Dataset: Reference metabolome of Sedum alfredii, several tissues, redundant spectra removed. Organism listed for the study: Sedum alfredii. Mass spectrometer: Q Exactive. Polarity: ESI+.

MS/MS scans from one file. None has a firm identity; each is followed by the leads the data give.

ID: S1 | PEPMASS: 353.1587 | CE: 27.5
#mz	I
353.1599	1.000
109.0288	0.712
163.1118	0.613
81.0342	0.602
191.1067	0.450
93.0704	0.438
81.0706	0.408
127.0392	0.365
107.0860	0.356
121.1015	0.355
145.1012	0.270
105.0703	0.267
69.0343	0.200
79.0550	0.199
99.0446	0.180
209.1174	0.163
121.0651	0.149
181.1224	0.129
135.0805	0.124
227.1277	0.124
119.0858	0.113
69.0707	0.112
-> C18H25O7+; most likely C18H24O7 as [M+H]+. No structure assigned. Estimated probability 0.84.
Peak formulas, by exact mass: 69.0343 C4H5O+; 69.0707 C5H9+; 79.0550 C6H7+; 81.0342 C5H5O+; 81.0706 C6H9+; 93.0704 C7H9+; 99.0446 C5H7O2+; 105.0703 C8H9+; 107.0860 C8H11+; 109.0288 C6H5O2+; 119.0858 C9H11+; 121.0651 C8H9O+; 121.1015 C9H13+; 127.0392 C6H7O3+; 135.0805 C9H11O+; 145.1012 C11H13+; 163.1118 C11H15O+ (C7H10O6 lost); 181.1224 C11H17O2+ (C7H8O5 lost); 191.1067 C12H15O2+ (C6H10O5 lost); 209.1174 C12H17O3+ (C6H8O4 lost); 227.1277 C12H19O4+ (C6H6O3 lost); 353.1599 C18H25O7+ (precursor)

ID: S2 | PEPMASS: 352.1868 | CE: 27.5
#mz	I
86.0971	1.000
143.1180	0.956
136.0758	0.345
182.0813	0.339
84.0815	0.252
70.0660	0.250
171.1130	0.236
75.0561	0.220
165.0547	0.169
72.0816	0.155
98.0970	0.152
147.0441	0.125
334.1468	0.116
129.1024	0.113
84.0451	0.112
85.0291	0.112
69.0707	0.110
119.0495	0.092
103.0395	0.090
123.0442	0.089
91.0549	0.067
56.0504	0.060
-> [M+H]+ of C17H25N3O5; a weak lead is Gly-Ile-Tyr, CCC(C)C(NC(=O)CN)C(=O)NC(Cc1ccc(O)cc1)C(=O)O or something close to it. Estimated probability 0.51.
Structure candidates for C17H25N3O5 [M+H]+, most likely first: Gly-Leu-Tyr, CC(C)CC(NC(=O)CN)C(=O)NC(Cc1ccc(O)cc1)C(=O)O, p=7%; Gly-Ile-Tyr, CCC(C)C(NC(=O)CN)C(=O)NC(Cc1ccc(O)cc1)C(=O)O, p=6%; Ile-Gly-Tyr, CCC(C)C(N)C(=O)NCC(=O)NC(Cc1ccc(O)cc1)C(=O)O, p=6%; Leu-Gly-Tyr, CC(C)CC(N)C(=O)NCC(=O)NC(Cc1ccc(O)cc1)C(=O)O, p=5%; not listed, p=76%
Peak formulas, by exact mass: 56.0504 C3H6N+; 69.0707 C5H9+; 70.0660 C4H8N+; 72.0816 C4H10N+; 75.0561 C2H7N2O+; 84.0451 C4H6NO+; 84.0815 C5H10N+; 85.0291 C4H5O2+; 86.0971 C5H12N+; 91.0549 C7H7+; 98.0970 C6H12N+; 103.0395 C4H7O3+; 119.0495 C8H7O+; 123.0442 C7H7O2+; 129.1024 C6H13N2O+; 136.0758 C8H10NO+; 143.1180 C7H15N2O+; 147.0441 C9H7O2+; 165.0547 C9H9O3+ (C8H17N3O2 lost); 171.1130 C8H15N2O2+ (C9H11NO3 lost); 182.0813 C9H12NO3+ (C8H14N2O2 lost)

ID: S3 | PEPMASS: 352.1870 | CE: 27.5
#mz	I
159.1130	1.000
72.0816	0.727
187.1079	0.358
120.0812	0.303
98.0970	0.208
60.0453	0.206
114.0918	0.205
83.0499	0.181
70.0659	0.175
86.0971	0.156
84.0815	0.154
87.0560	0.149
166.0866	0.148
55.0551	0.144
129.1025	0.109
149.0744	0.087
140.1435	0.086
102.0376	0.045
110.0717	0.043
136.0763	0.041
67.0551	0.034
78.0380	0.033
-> [M+H]+ of C17H25N3O5; a weak lead is Val-Ser-Phe, CC(C)C(N)C(=O)NC(CO)C(=O)NC(Cc1ccccc1)C(=O)O or something close to it. Likely class: Polypeptides. Estimated probability 0.65.
Structure candidates for C17H25N3O5 [M+H]+, most likely first: Val-Ser-Phe, CC(C)C(N)C(=O)NC(CO)C(=O)NC(Cc1ccccc1)C(=O)O, p=65%; Ser-Val-Phe, CC(C)C(NC(=O)C(N)CO)C(=O)NC(Cc1ccccc1)C(=O)O, p=4%; not listed, p=31%
Peak formulas, by exact mass: 55.0551 C4H7+; 60.0453 C2H6NO+; 70.0659 C4H8N+; 72.0816 C4H10N+; 83.0499 C5H7O+; 84.0815 C5H10N+; 86.0971 C5H12N+; 87.0560 C3H7N2O+; 98.0970 C6H12N+; 110.0717 C5H8N3+; 114.0918 C6H12NO+; 120.0812 C8H10N+; 129.1025 C6H13N2O+; 136.0763 C8H10NO+; 140.1435 C9H18N+; 159.1130 C7H15N2O2+ (C10H11NO3 lost); 166.0866 C9H12NO2+ (C8H14N2O3 lost); 187.1079 C8H15N2O3+ (C9H11NO2 lost)

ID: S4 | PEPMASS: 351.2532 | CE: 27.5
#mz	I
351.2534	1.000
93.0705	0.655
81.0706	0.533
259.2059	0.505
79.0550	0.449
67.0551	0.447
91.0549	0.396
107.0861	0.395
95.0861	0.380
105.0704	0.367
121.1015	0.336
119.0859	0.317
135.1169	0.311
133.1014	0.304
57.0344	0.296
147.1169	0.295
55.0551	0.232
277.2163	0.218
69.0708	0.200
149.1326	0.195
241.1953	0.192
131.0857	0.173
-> C21H35O4+; most likely C21H34O4 as [M+H]+. No structure assigned. Estimated probability 0.92.
Peak formulas, by exact mass: 55.0551 C4H7+; 57.0344 C3H5O+; 67.0551 C5H7+; 69.0708 C5H9+; 79.0550 C6H7+; 81.0706 C6H9+; 91.0549 C7H7+; 93.0705 C7H9+; 95.0861 C7H11+; 105.0704 C8H9+; 107.0861 C8H11+; 119.0859 C9H11+; 121.1015 C9H13+; 131.0857 C10H11+; 133.1014 C10H13+; 135.1169 C10H15+; 147.1169 C11H15+; 149.1326 C11H17+; 241.1953 C18H25+ (C3H10O4 lost); 259.2059 C18H27O+ (C3H8O3 lost); 277.2163 C18H29O2+ (C3H6O2 lost); 351.2534 C21H35O4+ (precursor)

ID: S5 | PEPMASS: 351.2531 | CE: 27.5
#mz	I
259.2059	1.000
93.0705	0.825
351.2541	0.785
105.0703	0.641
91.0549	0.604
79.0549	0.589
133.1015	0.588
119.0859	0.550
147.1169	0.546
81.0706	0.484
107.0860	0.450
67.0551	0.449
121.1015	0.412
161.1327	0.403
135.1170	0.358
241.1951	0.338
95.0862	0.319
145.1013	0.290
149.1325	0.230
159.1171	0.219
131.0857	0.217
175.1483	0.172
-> A weak lead: MG 18:4, C21H34O4, [M+H]+. Estimated probability 0.69.
Peak formulas, by exact mass: 67.0551 C5H7+; 79.0549 C6H7+; 81.0706 C6H9+; 91.0549 C7H7+; 93.0705 C7H9+; 95.0862 C7H11+; 105.0703 C8H9+; 107.0860 C8H11+; 119.0859 C9H11+; 121.1015 C9H13+; 131.0857 C10H11+; 133.1015 C10H13+; 135.1170 C10H15+; 145.1013 C11H13+; 147.1169 C11H15+; 149.1325 C11H17+; 159.1171 C12H15+ (C9H20O4 lost); 161.1327 C12H17+ (C9H18O4 lost); 175.1483 C13H19+ (C8H16O4 lost); 241.1951 C18H25+ (C3H10O4 lost); 259.2059 C18H27O+ (C3H8O3 lost); 351.2541 C21H35O4+ (precursor)

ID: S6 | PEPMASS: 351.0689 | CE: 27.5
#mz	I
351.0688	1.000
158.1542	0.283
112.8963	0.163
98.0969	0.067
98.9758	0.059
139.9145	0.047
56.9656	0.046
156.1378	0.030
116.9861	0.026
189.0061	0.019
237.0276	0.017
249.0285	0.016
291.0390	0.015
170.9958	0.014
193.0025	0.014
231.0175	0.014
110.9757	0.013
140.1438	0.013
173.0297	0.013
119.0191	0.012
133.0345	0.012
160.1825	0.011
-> By mass alone: 98.0969 C6H12N+.

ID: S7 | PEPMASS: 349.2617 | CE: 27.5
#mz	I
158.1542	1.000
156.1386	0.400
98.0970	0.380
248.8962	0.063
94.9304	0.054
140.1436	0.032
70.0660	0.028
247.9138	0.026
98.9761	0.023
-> By mass alone: 158.1542 C9H20NO+, 156.1386 C9H18NO+, 98.0970 C6H12N+.

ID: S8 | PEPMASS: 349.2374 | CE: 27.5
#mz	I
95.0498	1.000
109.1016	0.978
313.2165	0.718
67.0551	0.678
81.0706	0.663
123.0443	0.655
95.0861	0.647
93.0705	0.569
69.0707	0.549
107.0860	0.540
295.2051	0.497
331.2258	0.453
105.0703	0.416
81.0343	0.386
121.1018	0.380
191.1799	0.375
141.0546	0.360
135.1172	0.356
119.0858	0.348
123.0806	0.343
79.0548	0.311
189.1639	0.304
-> Mass differences fit 2 H2O to 313.2165. By mass alone: 141.0546 C7H9O3+, 135.1172 C10H15+, 123.0806 C8H11O+, 123.0443 C7H7O2+, 121.1018 C9H13+, 119.0858 C9H11+, 109.1016 C8H13+, 107.0860 C8H11+, 105.0703 C8H9+, 95.0861 C7H11+, 95.0498 C6H7O+, 93.0705 C7H9+, 81.0706 C6H9+, 81.0343 C5H5O+, 79.0548 C6H7+.

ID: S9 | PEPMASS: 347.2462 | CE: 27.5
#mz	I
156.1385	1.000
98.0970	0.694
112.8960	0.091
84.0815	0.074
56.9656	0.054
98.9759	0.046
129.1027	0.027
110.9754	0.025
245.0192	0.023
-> By mass alone: 156.1385 C9H18NO+, 98.0970 C6H12N+, 84.0815 C5H10N+. Formula candidates: C18H36ClN2O2+ 0.12.

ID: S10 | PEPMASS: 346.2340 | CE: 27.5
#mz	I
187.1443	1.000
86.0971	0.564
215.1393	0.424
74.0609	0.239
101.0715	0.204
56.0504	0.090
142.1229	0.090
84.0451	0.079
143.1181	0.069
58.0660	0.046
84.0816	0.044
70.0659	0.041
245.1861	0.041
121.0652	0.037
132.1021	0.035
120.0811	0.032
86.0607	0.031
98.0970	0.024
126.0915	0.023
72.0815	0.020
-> [M+H]+ of C16H31N3O5; a weak lead is Thr-Leu-Ile, CCC(C)C(NC(=O)C(CC(C)C)NC(=O)C(N)C(C)O)C(=O)O or something close to it. Likely class: Polypeptides. Estimated probability 0.52.
Structure candidates for C16H31N3O5 [M+H]+, most likely first: Thr-Ile-Ile, CCC(C)C(NC(=O)C(NC(=O)C(N)C(C)O)C(C)CC)C(=O)O, p=13%; Thr-Ile-Leu, CCC(C)C(NC(=O)C(N)C(C)O)C(=O)NC(CC(C)C)C(=O)O, p=7%; Thr-Leu-Ile, CCC(C)C(NC(=O)C(CC(C)C)NC(=O)C(N)C(C)O)C(=O)O, p=5%; not listed, p=75%
Peak formulas, by exact mass: 56.0504 C3H6N+; 58.0660 C3H8N+; 70.0659 C4H8N+; 74.0609 C3H8NO+; 84.0451 C4H6NO+; 84.0816 C5H10N+; 86.0971 C5H12N+; 101.0715 C4H9N2O+; 142.1229 C8H16NO+; 143.1181 C7H15N2O+; 187.1443 C9H19N2O2+ (C7H13NO3 lost); 215.1393 C10H19N2O3+ (C6H13NO2 lost); 245.1861 C12H25N2O3+ (C4H7NO2 lost)

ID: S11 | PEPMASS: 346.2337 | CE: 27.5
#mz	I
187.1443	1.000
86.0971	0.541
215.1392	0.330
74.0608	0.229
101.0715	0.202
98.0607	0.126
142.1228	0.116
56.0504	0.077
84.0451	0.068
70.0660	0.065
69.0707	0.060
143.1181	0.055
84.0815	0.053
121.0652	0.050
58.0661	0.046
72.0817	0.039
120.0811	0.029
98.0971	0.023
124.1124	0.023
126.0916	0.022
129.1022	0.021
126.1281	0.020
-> [M+H]+ of C16H31N3O5; a weak lead is Thr-Leu-Ile, CCC(C)C(NC(=O)C(CC(C)C)NC(=O)C(N)C(C)O)C(=O)O or something close to it. Likely class: Polypeptides. Estimated probability 0.52.
Structure candidates for C16H31N3O5 [M+H]+, most likely first: Thr-Ile-Ile, CCC(C)C(NC(=O)C(NC(=O)C(N)C(C)O)C(C)CC)C(=O)O, p=13%; Thr-Ile-Leu, CCC(C)C(NC(=O)C(N)C(C)O)C(=O)NC(CC(C)C)C(=O)O, p=7%; Thr-Leu-Ile, CCC(C)C(NC(=O)C(CC(C)C)NC(=O)C(N)C(C)O)C(=O)O, p=5%; not listed, p=75%
Peak formulas, by exact mass: 56.0504 C3H6N+; 58.0661 C3H8N+; 69.0707 C5H9+; 70.0660 C4H8N+; 74.0608 C3H8NO+; 84.0451 C4H6NO+; 84.0815 C5H10N+; 86.0971 C5H12N+; 98.0607 C5H8NO+; 101.0715 C4H9N2O+; 121.0652 C8H9O+; 142.1228 C8H16NO+; 143.1181 C7H15N2O+; 187.1443 C9H19N2O2+ (C7H13NO3 lost); 215.1392 C10H19N2O3+ (C6H13NO2 lost)

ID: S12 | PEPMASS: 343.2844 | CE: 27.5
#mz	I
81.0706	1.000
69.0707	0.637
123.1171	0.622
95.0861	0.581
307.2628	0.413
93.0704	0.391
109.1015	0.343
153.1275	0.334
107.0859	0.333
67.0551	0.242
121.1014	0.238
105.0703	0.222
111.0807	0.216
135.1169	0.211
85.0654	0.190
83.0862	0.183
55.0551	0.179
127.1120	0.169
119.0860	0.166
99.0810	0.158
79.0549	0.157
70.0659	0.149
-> By mass alone: 153.1275 C10H17O+, 135.1169 C10H15+, 127.1120 C8H15O+, 123.1171 C9H15+, 121.1014 C9H13+, 119.0860 C9H11+, 111.0807 C7H11O+, 109.1015 C8H13+, 107.0859 C8H11+, 105.0703 C8H9+, 99.0810 C6H11O+, 95.0861 C7H11+, 93.0704 C7H9+, 85.0654 C5H9O+, 83.0862 C6H11+, 81.0706 C6H9+, 79.0549 C6H7+.

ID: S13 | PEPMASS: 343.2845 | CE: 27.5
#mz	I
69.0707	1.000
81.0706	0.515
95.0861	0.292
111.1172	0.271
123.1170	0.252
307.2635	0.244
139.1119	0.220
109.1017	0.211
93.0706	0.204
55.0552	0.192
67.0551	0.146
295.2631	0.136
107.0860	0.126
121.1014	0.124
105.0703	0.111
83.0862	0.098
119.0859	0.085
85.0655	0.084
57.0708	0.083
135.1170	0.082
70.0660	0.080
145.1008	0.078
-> C20H39O4+; most likely C20H38O4 as [M+H]+. No structure assigned. Estimated probability 0.76.
Peak formulas, by exact mass: 55.0552 C4H7+; 57.0708 C4H9+; 67.0551 C5H7+; 69.0707 C5H9+; 81.0706 C6H9+; 83.0862 C6H11+; 85.0655 C5H9O+; 93.0706 C7H9+; 95.0861 C7H11+; 105.0703 C8H9+; 107.0860 C8H11+; 109.1017 C8H13+; 111.1172 C8H15+; 119.0859 C9H11+; 121.1014 C9H13+; 123.1170 C9H15+; 135.1170 C10H15+; 139.1119 C9H15O+; 145.1008 C11H13+ (C9H26O4 lost); 307.2635 C20H35O2+ (2 H2O lost)

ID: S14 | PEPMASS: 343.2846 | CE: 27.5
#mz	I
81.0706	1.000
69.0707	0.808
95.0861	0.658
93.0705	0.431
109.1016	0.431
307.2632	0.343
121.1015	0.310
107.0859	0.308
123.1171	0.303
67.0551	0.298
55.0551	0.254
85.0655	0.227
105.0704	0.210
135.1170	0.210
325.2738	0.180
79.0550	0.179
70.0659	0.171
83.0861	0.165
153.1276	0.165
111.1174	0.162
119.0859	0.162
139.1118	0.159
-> By mass alone: 153.1276 C10H17O+, 139.1118 C9H15O+, 135.1170 C10H15+, 123.1171 C9H15+, 121.1015 C9H13+, 119.0859 C9H11+, 111.1174 C8H15+, 109.1016 C8H13+, 107.0859 C8H11+, 105.0704 C8H9+, 95.0861 C7H11+, 93.0705 C7H9+, 85.0655 C5H9O+, 83.0861 C6H11+, 81.0706 C6H9+, 79.0550 C6H7+.

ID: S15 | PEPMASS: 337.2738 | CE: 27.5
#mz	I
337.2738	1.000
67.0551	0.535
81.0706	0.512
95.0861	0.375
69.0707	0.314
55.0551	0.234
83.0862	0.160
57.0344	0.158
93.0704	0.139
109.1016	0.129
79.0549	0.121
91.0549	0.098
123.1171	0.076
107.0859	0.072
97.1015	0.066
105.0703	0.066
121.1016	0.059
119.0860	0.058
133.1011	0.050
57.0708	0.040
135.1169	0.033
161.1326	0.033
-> Likely the lipid MG 18:2 (C21H38O4, [M+H-H2O]+). Estimated probability 0.70.
Peak formulas, by exact mass: 55.0551 C4H7+; 57.0344 C3H5O+; 57.0708 C4H9+; 67.0551 C5H7+; 69.0707 C5H9+; 79.0549 C6H7+; 81.0706 C6H9+; 83.0862 C6H11+; 91.0549 C7H7+; 93.0704 C7H9+; 95.0861 C7H11+; 97.1015 C7H13+; 105.0703 C8H9+; 107.0859 C8H11+; 109.1016 C8H13+; 119.0860 C9H11+; 121.1016 C9H13+; 123.1171 C9H15+; 133.1011 C10H13+; 135.1169 C10H15+; 161.1326 C12H17+ (C9H20O3 lost); 337.2738 C21H37O3+ (precursor)

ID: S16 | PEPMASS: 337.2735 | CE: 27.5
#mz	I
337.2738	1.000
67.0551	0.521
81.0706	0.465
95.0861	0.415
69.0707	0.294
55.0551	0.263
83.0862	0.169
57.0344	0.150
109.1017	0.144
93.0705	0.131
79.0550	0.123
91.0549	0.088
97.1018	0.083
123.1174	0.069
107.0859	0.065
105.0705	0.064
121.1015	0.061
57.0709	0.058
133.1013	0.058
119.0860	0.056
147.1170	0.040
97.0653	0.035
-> Likely the lipid MG 18:2 (C21H38O4, [M+H-H2O]+). Estimated probability 0.70.
Peak formulas, by exact mass: 55.0551 C4H7+; 57.0344 C3H5O+; 57.0709 C4H9+; 67.0551 C5H7+; 69.0707 C5H9+; 79.0550 C6H7+; 81.0706 C6H9+; 83.0862 C6H11+; 91.0549 C7H7+; 93.0705 C7H9+; 95.0861 C7H11+; 97.0653 C6H9O+; 97.1018 C7H13+; 105.0705 C8H9+; 107.0859 C8H11+; 109.1017 C8H13+; 119.0860 C9H11+; 121.1015 C9H13+; 123.1174 C9H15+; 133.1013 C10H13+; 147.1170 C11H15+ (C10H22O3 lost); 337.2738 C21H37O3+ (precursor)

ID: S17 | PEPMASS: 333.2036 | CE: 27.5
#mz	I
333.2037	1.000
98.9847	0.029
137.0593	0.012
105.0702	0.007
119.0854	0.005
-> Tentative composition C18H30NaO4+. Estimated probability 0.73.
Structure candidates for C18H30O4 [M+Na]+, most likely first: Graphostromol E, CC(=O)OCC(C)(C)C(=O)CCC=CC=CC(C)(C)C(C)O, p=8%; not listed, p=92%
Peak formulas, by exact mass: 105.0702 C8H9+; 119.0854 C9H11+; 137.0593 C8H9O2+ (C10H21NaO2 lost); 333.2037 C18H30NaO4+ (precursor)

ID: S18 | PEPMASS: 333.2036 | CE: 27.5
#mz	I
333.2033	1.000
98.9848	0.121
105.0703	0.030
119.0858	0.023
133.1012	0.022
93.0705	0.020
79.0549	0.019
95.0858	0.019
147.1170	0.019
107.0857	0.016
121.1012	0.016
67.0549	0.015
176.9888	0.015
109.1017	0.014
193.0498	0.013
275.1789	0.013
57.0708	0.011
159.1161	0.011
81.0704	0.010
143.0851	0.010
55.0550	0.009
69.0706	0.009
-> C18H30NaO4+; most likely C18H30O4 as [M+Na]+. No structure assigned. Estimated probability 0.88.
Peak formulas, by exact mass: 55.0550 C4H7+; 57.0708 C4H9+; 67.0549 C5H7+; 69.0706 C5H9+; 79.0549 C6H7+; 81.0704 C6H9+; 93.0705 C7H9+; 95.0858 C7H11+; 105.0703 C8H9+; 107.0857 C8H11+; 109.1017 C8H13+; 119.0858 C9H11+; 121.1012 C9H13+; 133.1012 C10H13+; 143.0851 C11H11+ (C7H19NaO4 lost); 147.1170 C11H15+ (C7H15NaO4 lost); 333.2033 C18H30NaO4+ (precursor)

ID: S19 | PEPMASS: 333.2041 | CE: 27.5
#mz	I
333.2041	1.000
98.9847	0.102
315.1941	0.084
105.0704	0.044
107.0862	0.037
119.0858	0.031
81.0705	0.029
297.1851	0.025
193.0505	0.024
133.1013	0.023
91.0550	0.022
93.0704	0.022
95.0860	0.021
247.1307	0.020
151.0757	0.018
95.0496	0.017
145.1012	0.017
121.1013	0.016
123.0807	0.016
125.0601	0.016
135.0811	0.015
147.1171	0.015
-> Mass differences fit H2O to 315.1941. By mass alone: 147.1171 C11H15+, 145.1012 C11H13+, 135.0811 C9H11O+, 133.1013 C10H13+, 125.0601 C7H9O2+, 123.0807 C8H11O+, 121.1013 C9H13+, 119.0858 C9H11+, 107.0862 C8H11+, 105.0704 C8H9+, 95.0860 C7H11+, 95.0496 C6H7O+, 93.0704 C7H9+, 91.0550 C7H7+, 81.0705 C6H9+. Possible markers: 91.0550 (benzyl or tropylium).

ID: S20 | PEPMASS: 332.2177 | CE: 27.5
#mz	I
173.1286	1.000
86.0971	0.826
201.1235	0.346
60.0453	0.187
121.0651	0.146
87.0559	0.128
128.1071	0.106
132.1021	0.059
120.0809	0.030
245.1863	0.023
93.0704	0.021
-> [M+H]+ of C15H29N3O5; a weak lead is Ser-Ile-Leu, CCC(C)C(NC(=O)C(N)CO)C(=O)NC(CC(C)C)C(=O)O or something close to it. Likely class: Carboxylic acids and derivatives. Estimated probability 0.51.
Structure candidates for C15H29N3O5 [M+H]+, most likely first: Ser-Ile-Ile, CCC(C)C(NC(=O)C(NC(=O)C(N)CO)C(C)CC)C(=O)O, p=16%; Ser-Ile-Leu, CCC(C)C(NC(=O)C(N)CO)C(=O)NC(CC(C)C)C(=O)O, p=10%; Ser-Leu-Leu, CC(C)CC(NC(=O)C(CC(C)C)NC(=O)C(N)CO)C(=O)O, p=4%; Ser-Leu-Ile, CCC(C)C(NC(=O)C(CC(C)C)NC(=O)C(N)CO)C(=O)O, p=4%; not listed, p=66%
Peak formulas, by exact mass: 60.0453 C2H6NO+; 86.0971 C5H12N+; 87.0559 C3H7N2O+; 121.0651 C8H9O+; 128.1071 C7H14NO+; 132.1021 C6H14NO2+; 173.1286 C8H17N2O2+ (C7H13NO3 lost); 201.1235 C9H17N2O3+ (C6H13NO2 lost)

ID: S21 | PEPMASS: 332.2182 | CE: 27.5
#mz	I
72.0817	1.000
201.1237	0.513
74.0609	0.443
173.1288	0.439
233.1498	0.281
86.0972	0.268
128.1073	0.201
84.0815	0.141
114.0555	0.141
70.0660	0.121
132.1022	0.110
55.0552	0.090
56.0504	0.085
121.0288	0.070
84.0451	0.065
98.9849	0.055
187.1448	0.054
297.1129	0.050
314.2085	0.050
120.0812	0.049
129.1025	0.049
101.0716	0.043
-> C15H30N3O5+; most likely C15H29N3O5 as [M+H]+. No structure assigned. Estimated probability 0.95.
Structure candidates for C15H29N3O5 [M+H]+, most likely first: Leu-Thr-Val, CC(C)CC(N)C(=O)NC(C(=O)NC(C(=O)O)C(C)C)C(C)O, p=7%; Val-Thr-Leu, CC(C)CC(NC(=O)C(NC(=O)C(N)C(C)C)C(C)O)C(=O)O, p=7%; not listed, p=86%
Peak formulas, by exact mass: 55.0552 C4H7+; 56.0504 C3H6N+; 70.0660 C4H8N+; 72.0817 C4H10N+; 74.0609 C3H8NO+; 84.0451 C4H6NO+; 84.0815 C5H10N+; 86.0972 C5H12N+; 101.0716 C4H9N2O+; 114.0555 C5H8NO2+; 120.0812 C8H10N+; 121.0288 C7H5O2+; 128.1073 C7H14NO+; 129.1025 C6H13N2O+; 132.1022 C6H14NO2+; 173.1288 C8H17N2O2+ (C7H13NO3 lost); 187.1448 C9H19N2O2+ (C6H11NO3 lost); 201.1237 C9H17N2O3+ (C6H13NO2 lost); 233.1498 C10H21N2O4+ (C5H9NO lost); 314.2085 C15H28N3O4+ (H2O lost)

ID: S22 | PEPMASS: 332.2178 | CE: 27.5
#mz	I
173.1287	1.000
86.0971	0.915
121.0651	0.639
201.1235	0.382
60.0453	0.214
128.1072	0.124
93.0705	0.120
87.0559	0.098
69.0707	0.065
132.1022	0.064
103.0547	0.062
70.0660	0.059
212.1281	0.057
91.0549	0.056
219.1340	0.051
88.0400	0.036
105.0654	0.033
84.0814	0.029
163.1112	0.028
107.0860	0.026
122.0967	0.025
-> [M+H]+ of C15H29N3O5; a weak lead is Ser-Ile-Leu, CCC(C)C(NC(=O)C(N)CO)C(=O)NC(CC(C)C)C(=O)O or something close to it. Likely class: Carboxylic acids and derivatives. Estimated probability 0.51.
Structure candidates for C15H29N3O5 [M+H]+, most likely first: Ser-Ile-Ile, CCC(C)C(NC(=O)C(NC(=O)C(N)CO)C(C)CC)C(=O)O, p=16%; Ser-Ile-Leu, CCC(C)C(NC(=O)C(N)CO)C(=O)NC(CC(C)C)C(=O)O, p=10%; Ser-Leu-Leu, CC(C)CC(NC(=O)C(CC(C)C)NC(=O)C(N)CO)C(=O)O, p=4%; Ser-Leu-Ile, CCC(C)C(NC(=O)C(CC(C)C)NC(=O)C(N)CO)C(=O)O, p=4%; not listed, p=66%
Peak formulas, by exact mass: 60.0453 C2H6NO+; 69.0707 C5H9+; 70.0660 C4H8N+; 86.0971 C5H12N+; 87.0559 C3H7N2O+; 91.0549 C7H7+; 93.0705 C7H9+; 103.0547 C8H7+; 121.0651 C8H9O+; 128.1072 C7H14NO+; 132.1022 C6H14NO2+; 173.1287 C8H17N2O2+ (C7H13NO3 lost); 201.1235 C9H17N2O3+ (C6H13NO2 lost); 212.1281 C11H18NO3+ (C4H12N2O2 lost); 219.1340 C9H19N2O4+ (C6H11NO lost)
